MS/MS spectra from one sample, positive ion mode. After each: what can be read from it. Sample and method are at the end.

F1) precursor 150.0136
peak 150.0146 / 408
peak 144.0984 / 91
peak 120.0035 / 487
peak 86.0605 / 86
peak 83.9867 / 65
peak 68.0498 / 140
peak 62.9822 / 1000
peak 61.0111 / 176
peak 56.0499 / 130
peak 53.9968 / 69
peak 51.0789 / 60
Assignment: Neutral losses: CH2O to 120.0035. Observed at 729 s. Energy setting: 53.

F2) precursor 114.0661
peak 114.0667 / 1000 (precursor)
peak 86.0716 / 90 (C3H8N3+ (loss of CO))
peak 68.0500 / 81
Assignment: Ion C4H8N3O+, likely [M+H]+ of C4H7N3O; structure open. A better scan would help confirm this. Observed at 726 s. Energy setting: 53.
Ranked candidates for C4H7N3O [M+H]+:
0.25 Creatinine, CN1CC(=O)NC1=N
0.75 not listed

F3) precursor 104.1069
peak 104.1074 / 1000 (precursor)
peak 63.0486 / 11
peak 60.0813 / 327 (C3H10N+ (loss of C2H4O))
peak 59.0734 / 23
peak 58.0656 / 281 (C3H8N+ (loss of C2H6O))
Assignment: Tentatively Choline, C[N+](C)(C)CCO (C5H14NO, [M]+). Class: Organonitrogen compounds. Observed at 729 s. Energy setting: 53.
Ranked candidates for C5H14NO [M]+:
0.67 Choline, C[N+](C)(C)CCO
0.33 not listed

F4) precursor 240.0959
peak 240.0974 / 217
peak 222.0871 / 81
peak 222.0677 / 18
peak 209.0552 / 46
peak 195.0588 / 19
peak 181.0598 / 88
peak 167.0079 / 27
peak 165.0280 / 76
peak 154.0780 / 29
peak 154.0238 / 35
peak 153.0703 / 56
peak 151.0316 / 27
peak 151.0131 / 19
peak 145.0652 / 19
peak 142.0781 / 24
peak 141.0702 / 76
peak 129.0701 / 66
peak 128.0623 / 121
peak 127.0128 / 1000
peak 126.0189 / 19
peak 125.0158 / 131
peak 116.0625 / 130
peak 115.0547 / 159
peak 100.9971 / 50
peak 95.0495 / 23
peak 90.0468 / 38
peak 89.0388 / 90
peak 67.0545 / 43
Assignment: Ion formula C13H17ClNO+; adduct and structure open. The selected precursor is its M+2 isotope peak. Observed at 726 s. Energy setting: 53.

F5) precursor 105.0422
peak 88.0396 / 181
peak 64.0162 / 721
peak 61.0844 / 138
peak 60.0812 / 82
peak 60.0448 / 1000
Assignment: Ion formula C4H6N2Na+; adduct and structure open. This ion alone may not settle the call. Much of the strong signal is not assigned to this ion. Observed at 729 s. Energy setting: 53.

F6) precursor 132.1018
peak 132.1028 / 48 (precursor)
peak 116.0346 / 98
peak 91.0295 / 35
peak 90.0552 / 404 (C3H8NO2+ (loss of C3H6))
peak 88.0396 / 103 (C3H6NO2+ (loss of C3H8))
peak 87.0556 / 279
peak 86.0967 / 863 (C5H12N+ (loss of CH2O2))
peak 86.0604 / 201 (C4H8NO+ (loss of C2H6O))
peak 78.0572 / 31
peak 74.0240 / 1000 (C2H4NO2+ (loss of C4H10))
peak 70.0289 / 84 (C3H4NO+ (loss of C3H10O))
peak 69.0701 / 108 (C5H9+ (loss of CH5NO2))
peak 68.0497 / 110 (C4H6N+ (loss of C2H8O2))
Assignment: [M+H]+ of C6H13NO2; a weak lead is Leucine, CC(C)CC(N)C(=O)O or something close to it. Observed at 729 s. Energy setting: 53.
Ranked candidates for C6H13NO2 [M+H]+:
0.55 Leucine, CC(C)CC(N)C(=O)O
0.06 Isoleucine, CCC(C)C(N)C(=O)O
0.39 not listed

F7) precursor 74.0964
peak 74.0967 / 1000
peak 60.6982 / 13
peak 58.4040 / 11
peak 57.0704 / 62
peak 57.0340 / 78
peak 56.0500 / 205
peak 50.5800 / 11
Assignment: Tentative composition C4H12N+. Observed at 726 s. Energy setting: 53.

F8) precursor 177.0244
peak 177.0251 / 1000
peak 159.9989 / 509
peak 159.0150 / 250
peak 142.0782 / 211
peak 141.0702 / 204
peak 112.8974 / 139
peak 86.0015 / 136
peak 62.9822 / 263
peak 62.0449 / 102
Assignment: Neutral losses: NH3 to 159.9989, H2O to 159.0150. Observed at 729 s. Energy setting: 53.

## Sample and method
Sample origin: Rattus norvegicus
Mass spectrometer: Thermo Q Exactive Orbitrap
Preparation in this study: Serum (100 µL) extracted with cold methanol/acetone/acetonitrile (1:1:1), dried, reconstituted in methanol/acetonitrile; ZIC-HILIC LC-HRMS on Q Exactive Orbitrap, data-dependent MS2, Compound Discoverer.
Run details: treatment: vehicle (saline); health: chronic social isolation (depression model); time: 3 weeks treatment; material: serum; chromatography: HILIC; SeQuant ZIC-HILIC (150 x 2.1mm,5um)
Study: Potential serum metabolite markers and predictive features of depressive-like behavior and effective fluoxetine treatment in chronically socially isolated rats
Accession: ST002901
